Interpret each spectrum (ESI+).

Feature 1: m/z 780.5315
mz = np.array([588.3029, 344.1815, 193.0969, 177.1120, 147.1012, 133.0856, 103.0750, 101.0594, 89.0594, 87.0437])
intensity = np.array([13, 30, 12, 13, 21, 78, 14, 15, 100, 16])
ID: Best ion formula, uncertain: C36H78NO16+. (p = 0.65). Retention 6.9 min.
Fragment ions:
- 87.0437 C4H7O2+
- 89.0594 C4H9O2+
- 101.0594 C5H9O2+
- 103.0750 C5H11O2+
- 133.0856 C6H13O3+
- 147.1012 C7H15O3+
- 177.1120 C8H17O4+
- 344.1815 C17H28O7+•

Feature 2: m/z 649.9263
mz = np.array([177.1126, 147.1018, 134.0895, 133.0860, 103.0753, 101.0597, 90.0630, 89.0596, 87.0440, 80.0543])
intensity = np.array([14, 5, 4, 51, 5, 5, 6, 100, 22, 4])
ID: Small ions: 133.0860 C6H13O3+, 101.0597 C5H9O2+, 89.0596 C4H9O2+, 87.0440 C4H7O2+. Often a marker: 133.0860 (polyethylene glycol unit), 89.0596 (polyethylene glycol unit); isomers are possible. Retention 6.7 min.

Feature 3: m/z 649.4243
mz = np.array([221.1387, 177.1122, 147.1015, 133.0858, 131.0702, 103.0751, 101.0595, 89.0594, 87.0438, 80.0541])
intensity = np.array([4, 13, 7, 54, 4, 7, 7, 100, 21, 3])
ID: Small ions: 147.1015 C7H15O3+, 133.0858 C6H13O3+, 103.0751 C5H11O2+, 101.0595 C5H9O2+, 89.0594 C4H9O2+, 87.0438 C4H7O2+. Often a marker: 133.0858 (polyethylene glycol unit), 89.0594 (polyethylene glycol unit); isomers are possible. Retention 6.7 min.

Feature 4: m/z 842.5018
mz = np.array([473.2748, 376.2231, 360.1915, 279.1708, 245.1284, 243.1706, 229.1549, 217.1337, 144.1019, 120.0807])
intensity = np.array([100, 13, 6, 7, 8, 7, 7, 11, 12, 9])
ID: Small ions: 144.1019 C7H14NO2+, 120.0807 C8H10N+. Retention 6.7 min.

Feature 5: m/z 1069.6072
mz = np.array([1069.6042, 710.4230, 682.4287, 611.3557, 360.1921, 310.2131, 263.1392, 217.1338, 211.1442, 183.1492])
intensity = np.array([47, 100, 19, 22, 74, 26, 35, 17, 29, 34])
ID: No confident match or formula. Retention 6.7 min.

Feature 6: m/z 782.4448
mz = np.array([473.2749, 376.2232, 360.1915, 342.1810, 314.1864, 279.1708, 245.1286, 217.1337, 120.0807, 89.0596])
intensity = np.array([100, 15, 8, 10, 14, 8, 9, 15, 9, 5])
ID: Best ion formula, uncertain: C40H60N7O9+. (p = 0.68). Retention 6.7 min.
Fragment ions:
- 120.0807 C8H10N+
- 217.1337 C13H17N2O+
- 245.1286 C14H17N2O2+
- 279.1708 C15H23N2O3+
- 314.1864 C18H24N3O2+
- 342.1810 C19H24N3O3+
- 360.1915 C19H26N3O4+

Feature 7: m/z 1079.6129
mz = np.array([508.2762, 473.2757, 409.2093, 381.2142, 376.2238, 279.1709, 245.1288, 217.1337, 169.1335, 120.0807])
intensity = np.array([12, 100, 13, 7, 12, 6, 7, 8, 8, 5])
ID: Small ions: 169.1335 C9H17N2O+, 120.0807 C8H10N+. Retention 6.9 min.

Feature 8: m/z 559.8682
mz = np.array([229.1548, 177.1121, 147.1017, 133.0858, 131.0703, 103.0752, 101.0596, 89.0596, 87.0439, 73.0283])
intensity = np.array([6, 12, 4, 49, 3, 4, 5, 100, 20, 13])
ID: Small ions: 133.0858 C6H13O3+, 101.0596 C5H9O2+, 89.0596 C4H9O2+, 87.0439 C4H7O2+, 73.0283 C3H5O2+. Often a marker: 133.0858 (polyethylene glycol unit), 89.0596 (polyethylene glycol unit); isomers are possible. Retention 6.8 min.

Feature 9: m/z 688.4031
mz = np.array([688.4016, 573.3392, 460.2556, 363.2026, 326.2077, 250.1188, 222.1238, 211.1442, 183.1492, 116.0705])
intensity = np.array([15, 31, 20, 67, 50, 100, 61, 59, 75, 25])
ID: Best ion formula, uncertain: C34H54N7O8+. (p = 0.54). Retention 6.8 min.
Fragment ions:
- 116.0705 C5H10NO2+
- 183.1492 C10H19N2O+
- 211.1442 C11H19N2O2+
- 222.1238 C11H16N3O2+
- 250.1188 C12H16N3O3+
- 460.2556 C23H34N5O5+
- 573.3392 C29H45N6O6+
- 688.4016 C34H54N7O8+ (precursor)

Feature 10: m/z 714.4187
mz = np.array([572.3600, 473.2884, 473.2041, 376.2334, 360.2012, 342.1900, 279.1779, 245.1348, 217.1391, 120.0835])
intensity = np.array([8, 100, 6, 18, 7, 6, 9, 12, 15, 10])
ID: C36H56N7O8+; most likely C36H55N7O8 as [M+H]+. No structure assigned. This scan alone may not settle the call. (p = 0.87). Retention 6.8 min.
Fragment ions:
- 245.1348 C8H17N6O3+
- 279.1779 C9H23N6O4+
- 360.2012 C17H30NO7+
- 473.2041 C23H29N4O7+

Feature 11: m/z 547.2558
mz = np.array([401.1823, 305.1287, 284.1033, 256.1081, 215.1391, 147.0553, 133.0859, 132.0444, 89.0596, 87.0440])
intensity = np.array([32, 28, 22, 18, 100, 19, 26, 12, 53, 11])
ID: Best ion formula, uncertain: C30H35N4O6+. (p = 0.54). Retention 6.7 min.
Fragment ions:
- 87.0440 C4H7O2+
- 132.0444 C8H6NO+
- 147.0553 C8H7N2O+
- 215.1391 C10H19N2O3+
- 256.1081 C14H14N3O2+
- 284.1033 C15H14N3O3+
- 305.1287 C19H17N2O2+
- 401.1823 C20H25N4O5+

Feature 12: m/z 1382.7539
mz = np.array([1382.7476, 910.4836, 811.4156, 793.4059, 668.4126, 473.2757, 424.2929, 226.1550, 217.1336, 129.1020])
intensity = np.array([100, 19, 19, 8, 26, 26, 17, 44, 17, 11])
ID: Small ions: 129.1020 C6H13N2O+. Retention 6.9 min.

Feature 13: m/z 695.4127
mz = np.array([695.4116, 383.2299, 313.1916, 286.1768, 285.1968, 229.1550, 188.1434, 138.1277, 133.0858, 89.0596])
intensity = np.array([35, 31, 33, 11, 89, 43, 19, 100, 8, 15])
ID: Small ions: 138.1277 C9H16N+, 133.0858 C6H13O3+, 89.0596 C4H9O2+. Tentative formulas, best first: C36H59N2O11+ 0.23. Retention 6.6 min.

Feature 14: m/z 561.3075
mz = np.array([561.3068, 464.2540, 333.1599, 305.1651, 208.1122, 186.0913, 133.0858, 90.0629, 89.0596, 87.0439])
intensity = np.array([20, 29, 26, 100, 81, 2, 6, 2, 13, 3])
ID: Small ions: 133.0858 C6H13O3+, 89.0596 C4H9O2+. Tentative formulas, best first: C32H41N4O5+ 0.11. Retention 6.8 min.

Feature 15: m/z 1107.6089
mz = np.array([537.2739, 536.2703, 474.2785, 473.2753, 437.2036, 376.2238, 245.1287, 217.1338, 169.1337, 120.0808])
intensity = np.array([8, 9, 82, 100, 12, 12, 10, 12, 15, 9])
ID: Small ions: 169.1337 C9H17N2O+, 120.0808 C8H10N+. Retention 6.8 min.

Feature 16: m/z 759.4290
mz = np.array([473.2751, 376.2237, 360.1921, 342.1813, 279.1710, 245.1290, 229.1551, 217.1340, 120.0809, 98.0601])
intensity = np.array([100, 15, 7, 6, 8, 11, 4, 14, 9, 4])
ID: Best ion formula, uncertain: C38H59N6O10+. (p = 0.56). Retention 6.6 min.
Fragment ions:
- 120.0809 C8H10N+
- 217.1340 C13H17N2O+
- 245.1290 C14H17N2O2+
- 279.1710 C15H23N2O3+
- 342.1813 C19H24N3O3+
- 360.1921 C19H26N3O4+
- 376.2237 C20H30N3O4+

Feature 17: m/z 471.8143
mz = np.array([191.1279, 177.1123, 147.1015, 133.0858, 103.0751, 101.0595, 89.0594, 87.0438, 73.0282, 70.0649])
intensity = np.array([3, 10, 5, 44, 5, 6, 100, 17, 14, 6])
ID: Small ions: 147.1015 C7H15O3+, 133.0858 C6H13O3+, 103.0751 C5H11O2+, 101.0595 C5H9O2+, 89.0594 C4H9O2+, 87.0438 C4H7O2+, 73.0282 C3H5O2+, 70.0649 C4H8N+. Often a marker: 133.0858 (polyethylene glycol unit), 89.0594 (polyethylene glycol unit); isomers are possible. Retention 6.6 min.

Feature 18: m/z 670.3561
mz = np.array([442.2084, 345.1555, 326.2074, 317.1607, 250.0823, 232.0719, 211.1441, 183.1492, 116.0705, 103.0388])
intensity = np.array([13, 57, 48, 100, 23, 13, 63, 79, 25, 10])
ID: Small ions: 116.0705 C5H10NO2+, 103.0388 C4H7O3+. Retention 6.8 min.

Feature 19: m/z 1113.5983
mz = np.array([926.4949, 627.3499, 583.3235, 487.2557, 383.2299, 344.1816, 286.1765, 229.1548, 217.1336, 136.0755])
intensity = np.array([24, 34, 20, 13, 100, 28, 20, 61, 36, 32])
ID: Small ions: 136.0755 C8H10NO+. Often a marker: 136.0755 (tyrosine immonium); isomers are possible. Retention 6.8 min.

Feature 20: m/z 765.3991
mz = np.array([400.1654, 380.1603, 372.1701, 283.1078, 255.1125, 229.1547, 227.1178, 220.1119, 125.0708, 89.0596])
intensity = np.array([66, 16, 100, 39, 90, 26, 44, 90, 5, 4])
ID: Best ion formula, uncertain: C43H53N6O7+. (p = 0.53). Retention 6.8 min.
Fragment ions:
- 125.0708 C6H9N2O+
- 220.1119 C16H14N+
- 227.1178 C14H15N2O+
- 229.1547 C11H21N2O3+
- 255.1125 C15H15N2O2+
- 283.1078 C16H15N2O3+
- 372.1701 C23H22N3O2+
- 380.1603 C21H22N3O4+
- 400.1654 C24H22N3O3+

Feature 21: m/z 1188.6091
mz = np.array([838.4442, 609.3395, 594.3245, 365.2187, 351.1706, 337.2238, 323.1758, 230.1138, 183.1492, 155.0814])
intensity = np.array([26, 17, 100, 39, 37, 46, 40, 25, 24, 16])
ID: Small ions: 155.0814 C7H11N2O2+. Retention 6.8 min.

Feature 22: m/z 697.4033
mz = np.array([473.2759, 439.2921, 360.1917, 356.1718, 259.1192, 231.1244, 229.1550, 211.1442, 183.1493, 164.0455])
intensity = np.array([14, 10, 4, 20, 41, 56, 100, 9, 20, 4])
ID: Best ion formula, uncertain: C35H53N8O7+. (p = 0.53). Retention 6.8 min.
Fragment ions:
- 183.1493 C10H19N2O+
- 211.1442 C11H19N2O2+
- 229.1550 C11H21N2O3+
- 231.1244 C12H15N4O+
- 259.1192 C13H15N4O2+

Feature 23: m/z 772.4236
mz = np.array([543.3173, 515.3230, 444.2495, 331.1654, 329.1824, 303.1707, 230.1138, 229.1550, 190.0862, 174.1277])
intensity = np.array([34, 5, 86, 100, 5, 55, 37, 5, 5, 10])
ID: C38H58N7O10+; most likely C38H57N7O10 as [M+H]+. No structure assigned. (p = 0.86). Retention 6.6 min.
Fragment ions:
- 174.1277 C12H16N+
- 190.0862 C11H12NO2+
- 229.1550 C11H21N2O3+
- 230.1138 C9H16N3O4+
- 303.1707 C17H23N2O3+
- 329.1824 C14H25N4O5+

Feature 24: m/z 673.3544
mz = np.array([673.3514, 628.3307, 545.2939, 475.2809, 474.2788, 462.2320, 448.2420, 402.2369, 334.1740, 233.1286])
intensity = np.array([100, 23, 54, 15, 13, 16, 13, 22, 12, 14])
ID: C31H50N6NaO9+; most likely C31H50N6O9 as [M+Na]+. No structure assigned. Another ion of the same compound would help confirm this. (p = 0.84). Retention 6.9 min.
Fragment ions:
- 233.1286 C13H17N2O2+
- 334.1740 C15H25N3NaO4+
- 402.2369 C20H33N3NaO4+
- 462.2320 C20H33N5NaO6+
- 474.2788 C20H41N3NaO8+
- 628.3307 C30H47N5NaO8+
- 673.3514 C31H50N6NaO9+ (precursor)

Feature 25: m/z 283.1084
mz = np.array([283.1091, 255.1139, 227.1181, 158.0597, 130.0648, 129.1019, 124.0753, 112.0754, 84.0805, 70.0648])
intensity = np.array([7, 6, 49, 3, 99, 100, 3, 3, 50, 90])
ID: Best ion formula, uncertain: C16H15N2O3+. The call may need more than this one scan. (p = 0.65). Retention 6.6 min.
Fragment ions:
- 70.0648 C4H8N+
- 130.0648 C9H8N+
- 227.1181 C14H15N2O+
- 283.1091 C16H15N2O3+ (precursor)

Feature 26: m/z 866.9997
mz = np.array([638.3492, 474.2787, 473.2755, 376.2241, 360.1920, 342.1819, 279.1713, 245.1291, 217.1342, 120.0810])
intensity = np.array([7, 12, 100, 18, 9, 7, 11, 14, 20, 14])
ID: Small ions: 120.0810 C8H10N+. Retention 6.9 min.

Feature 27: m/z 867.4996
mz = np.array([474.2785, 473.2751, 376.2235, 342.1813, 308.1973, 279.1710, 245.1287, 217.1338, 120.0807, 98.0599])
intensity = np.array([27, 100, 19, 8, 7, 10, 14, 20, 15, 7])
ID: Small ions: 120.0807 C8H10N+, 98.0599 C5H8NO+. Often a marker: 120.0807 (phenylalanine immonium); isomers are possible. Retention 6.9 min.

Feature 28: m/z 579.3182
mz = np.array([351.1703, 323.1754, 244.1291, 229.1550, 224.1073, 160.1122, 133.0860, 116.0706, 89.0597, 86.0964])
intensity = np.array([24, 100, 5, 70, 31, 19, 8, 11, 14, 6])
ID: Small ions: 160.1122 C11H14N+, 133.0860 C6H13O3+, 116.0706 C5H10NO2+, 89.0597 C4H9O2+, 86.0964 C5H12N+. Tentative formulas, best first: C32H43N4O6+ 0.13. Retention 6.8 min.

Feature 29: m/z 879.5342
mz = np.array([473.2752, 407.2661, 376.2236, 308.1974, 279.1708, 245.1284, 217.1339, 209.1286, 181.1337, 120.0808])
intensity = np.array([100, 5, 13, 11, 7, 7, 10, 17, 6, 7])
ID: Best ion formula, uncertain: C46H71N8O9+. (p = 0.70). Retention 6.6 min.
Fragment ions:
- 120.0808 C8H10N+
- 181.1337 C10H17N2O+
- 209.1286 C11H17N2O2+
- 217.1339 C13H17N2O+
- 245.1284 C14H17N2O2+
- 279.1708 C15H23N2O3+
- 308.1974 C16H26N3O3+

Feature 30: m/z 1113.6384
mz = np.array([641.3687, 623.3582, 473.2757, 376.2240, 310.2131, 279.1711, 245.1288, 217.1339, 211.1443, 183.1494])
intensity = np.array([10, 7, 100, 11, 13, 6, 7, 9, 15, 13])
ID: Best ion formula, uncertain: C62H89N4O14+. (p = 0.56). Retention 6.9 min.
Fragment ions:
- 183.1494 C10H19N2O+
- 211.1443 C11H19N2O2+
- 217.1339 C13H17N2O+
- 245.1288 C14H17N2O2+
- 279.1711 C15H23N2O3+
- 310.2131 C16H28N3O3+
- 376.2240 C20H30N3O4+

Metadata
Organism or sample type: Escherichia coli
Instrument: Orbitrap ID-X
Study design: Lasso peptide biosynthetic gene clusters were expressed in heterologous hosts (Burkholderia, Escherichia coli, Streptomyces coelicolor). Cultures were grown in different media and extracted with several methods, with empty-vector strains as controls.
Medium: LB
Method: Orbitrap ID-X LC-MS/MS
Extract: XAD resin
Data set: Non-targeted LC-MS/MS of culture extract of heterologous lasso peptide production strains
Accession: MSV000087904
